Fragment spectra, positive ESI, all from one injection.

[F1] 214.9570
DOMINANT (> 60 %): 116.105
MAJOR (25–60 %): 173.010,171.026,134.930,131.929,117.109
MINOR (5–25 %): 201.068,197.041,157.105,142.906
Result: Not annotated. RT = 1.5 min

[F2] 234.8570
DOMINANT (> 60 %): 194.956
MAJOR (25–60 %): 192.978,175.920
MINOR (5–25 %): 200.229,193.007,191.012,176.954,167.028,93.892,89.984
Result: Reads as inorganic or metal-containing ion. RT = 1.5 min

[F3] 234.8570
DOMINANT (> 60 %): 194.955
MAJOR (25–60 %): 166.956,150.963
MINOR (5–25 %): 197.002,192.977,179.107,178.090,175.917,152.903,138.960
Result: Reads as inorganic or metal-containing ion. RT = 1.5 min

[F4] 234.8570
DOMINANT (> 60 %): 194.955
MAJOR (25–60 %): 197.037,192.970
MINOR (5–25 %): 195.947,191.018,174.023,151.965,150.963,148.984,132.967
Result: Reads as inorganic or metal-containing ion. RT = 1.5 min

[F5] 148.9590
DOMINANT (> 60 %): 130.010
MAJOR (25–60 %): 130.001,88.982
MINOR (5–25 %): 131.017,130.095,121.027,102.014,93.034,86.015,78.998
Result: Unassigned. RT = 1.6 min

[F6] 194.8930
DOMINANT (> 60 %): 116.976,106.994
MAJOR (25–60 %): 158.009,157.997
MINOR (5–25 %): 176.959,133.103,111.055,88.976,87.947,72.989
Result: No confident match or formula. RT = 1.7 min

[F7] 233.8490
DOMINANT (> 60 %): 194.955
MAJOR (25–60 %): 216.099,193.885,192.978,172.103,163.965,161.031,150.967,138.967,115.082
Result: Tentative composition C4BrCl2NNa+. Some main peaks are unassigned, so the spectrum may be mixed. RT = 1.7 min

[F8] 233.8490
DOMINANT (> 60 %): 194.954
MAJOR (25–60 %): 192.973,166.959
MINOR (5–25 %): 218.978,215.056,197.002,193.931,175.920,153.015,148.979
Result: Tentative composition C4BrCl2NNa+. Some main peaks are unassigned, so the spectrum may be mixed. RT = 1.7 min

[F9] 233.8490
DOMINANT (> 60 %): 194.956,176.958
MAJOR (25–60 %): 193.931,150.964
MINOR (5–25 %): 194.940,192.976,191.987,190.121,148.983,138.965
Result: Tentative composition C4BrCl2NNa+. Some main peaks are unassigned, so the spectrum may be mixed. RT = 1.7 min

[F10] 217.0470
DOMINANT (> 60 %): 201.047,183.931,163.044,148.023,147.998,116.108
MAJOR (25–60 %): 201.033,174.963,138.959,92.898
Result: No annotation. RT = 1.8 min

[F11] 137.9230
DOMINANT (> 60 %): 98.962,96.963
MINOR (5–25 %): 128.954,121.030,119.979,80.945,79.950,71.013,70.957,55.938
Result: Reads as inorganic or metal-containing ion. RT = 1.8 min

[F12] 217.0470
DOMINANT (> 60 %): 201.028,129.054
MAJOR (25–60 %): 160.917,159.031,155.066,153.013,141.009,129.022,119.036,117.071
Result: By mass alone: 117.071 C9H9+. RT = 1.8 min

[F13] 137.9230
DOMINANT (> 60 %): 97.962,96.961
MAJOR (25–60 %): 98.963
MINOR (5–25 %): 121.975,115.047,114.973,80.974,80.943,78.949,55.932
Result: Reads as inorganic or metal-containing ion. A better scan would help confirm this. RT = 1.8 min

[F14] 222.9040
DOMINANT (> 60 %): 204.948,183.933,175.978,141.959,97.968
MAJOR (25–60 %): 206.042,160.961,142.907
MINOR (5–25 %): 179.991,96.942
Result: Reads as inorganic or metal-containing ion. RT = 1.8 min

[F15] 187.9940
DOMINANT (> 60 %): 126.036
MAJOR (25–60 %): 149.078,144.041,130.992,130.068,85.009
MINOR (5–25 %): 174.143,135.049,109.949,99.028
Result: No annotation. RT = 1.8 min

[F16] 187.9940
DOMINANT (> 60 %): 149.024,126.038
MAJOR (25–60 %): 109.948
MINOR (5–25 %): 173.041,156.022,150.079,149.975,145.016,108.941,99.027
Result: Neutral losses: C6H6 to 109.948. RT = 1.8 min

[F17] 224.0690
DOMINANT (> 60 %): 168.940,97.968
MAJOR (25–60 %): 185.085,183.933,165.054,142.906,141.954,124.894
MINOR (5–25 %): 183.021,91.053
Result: Reads as inorganic or metal-containing ion. A better scan would help confirm this. RT = 2.0 min

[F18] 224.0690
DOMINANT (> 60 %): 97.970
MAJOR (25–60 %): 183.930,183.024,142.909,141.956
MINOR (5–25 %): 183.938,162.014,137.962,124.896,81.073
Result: Reads as inorganic or metal-containing ion. A better scan would help confirm this. RT = 2.0 min

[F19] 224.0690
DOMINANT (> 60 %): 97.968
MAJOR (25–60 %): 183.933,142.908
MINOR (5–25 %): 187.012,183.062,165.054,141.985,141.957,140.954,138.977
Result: Reads as inorganic or metal-containing ion. A better scan would help confirm this. RT = 2.0 min

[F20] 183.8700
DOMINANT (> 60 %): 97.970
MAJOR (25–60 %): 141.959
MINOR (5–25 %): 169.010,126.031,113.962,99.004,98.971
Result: Reads as inorganic or metal-containing ion. RT = 2.0 min

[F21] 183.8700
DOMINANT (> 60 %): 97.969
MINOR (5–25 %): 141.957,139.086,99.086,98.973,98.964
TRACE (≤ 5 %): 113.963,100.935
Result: Reads as inorganic or metal-containing ion. RT = 2.0 min

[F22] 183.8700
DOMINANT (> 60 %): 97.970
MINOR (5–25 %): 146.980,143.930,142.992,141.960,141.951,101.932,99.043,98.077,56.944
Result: Reads as inorganic or metal-containing ion. RT = 2.0 min

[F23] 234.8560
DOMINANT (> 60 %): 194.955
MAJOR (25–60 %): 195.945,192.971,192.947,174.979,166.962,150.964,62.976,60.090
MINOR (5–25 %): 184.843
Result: Reads as inorganic or metal-containing ion. RT = 2.1 min

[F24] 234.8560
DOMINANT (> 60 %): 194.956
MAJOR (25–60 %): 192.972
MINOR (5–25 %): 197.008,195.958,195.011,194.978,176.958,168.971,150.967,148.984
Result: Reads as inorganic or metal-containing ion. RT = 2.1 min

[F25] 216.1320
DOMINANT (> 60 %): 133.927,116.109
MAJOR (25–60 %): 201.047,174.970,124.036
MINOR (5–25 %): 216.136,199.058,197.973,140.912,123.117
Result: No confident match or formula. RT = 2.1 min

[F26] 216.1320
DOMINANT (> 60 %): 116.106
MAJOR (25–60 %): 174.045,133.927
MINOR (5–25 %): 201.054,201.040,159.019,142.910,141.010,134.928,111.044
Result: Unknown. RT = 2.1 min

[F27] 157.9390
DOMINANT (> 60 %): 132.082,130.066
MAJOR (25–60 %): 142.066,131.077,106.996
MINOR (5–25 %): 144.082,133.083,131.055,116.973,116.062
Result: Unassigned. RT = 2.2 min

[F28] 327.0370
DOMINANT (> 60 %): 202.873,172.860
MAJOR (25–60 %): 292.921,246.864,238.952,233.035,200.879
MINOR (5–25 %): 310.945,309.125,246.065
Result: No annotation. RT = 2.2 min

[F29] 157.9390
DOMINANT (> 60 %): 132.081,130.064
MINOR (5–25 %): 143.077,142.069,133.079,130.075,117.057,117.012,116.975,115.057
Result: Not annotated. RT = 2.2 min

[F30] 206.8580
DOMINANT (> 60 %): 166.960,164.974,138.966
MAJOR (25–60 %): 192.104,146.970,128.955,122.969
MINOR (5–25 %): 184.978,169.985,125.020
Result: No confident match or formula. RT = 2.2 min

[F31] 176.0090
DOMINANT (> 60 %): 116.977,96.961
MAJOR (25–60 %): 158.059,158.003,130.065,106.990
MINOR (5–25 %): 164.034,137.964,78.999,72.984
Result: Not annotated. RT = 2.2 min

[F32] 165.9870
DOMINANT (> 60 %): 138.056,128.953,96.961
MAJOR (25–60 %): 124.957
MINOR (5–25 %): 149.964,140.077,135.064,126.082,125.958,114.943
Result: Unassigned. RT = 2.2 min

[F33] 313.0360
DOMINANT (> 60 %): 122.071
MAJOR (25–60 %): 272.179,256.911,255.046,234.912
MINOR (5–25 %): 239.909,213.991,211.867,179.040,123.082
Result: By mass alone: 122.071 C6H8N3+. RT = 2.2 min

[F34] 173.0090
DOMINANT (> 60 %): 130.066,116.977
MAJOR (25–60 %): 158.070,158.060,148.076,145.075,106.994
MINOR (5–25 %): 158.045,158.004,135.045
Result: Unknown. RT = 2.3 min

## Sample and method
Sample origin: Lecanicillium psalliotae
MS platform: Xevo TQ MS
Medium: brown rice
Strain: H35
Dataset: L psaliote H35 pure compared on three substrates
MassIVE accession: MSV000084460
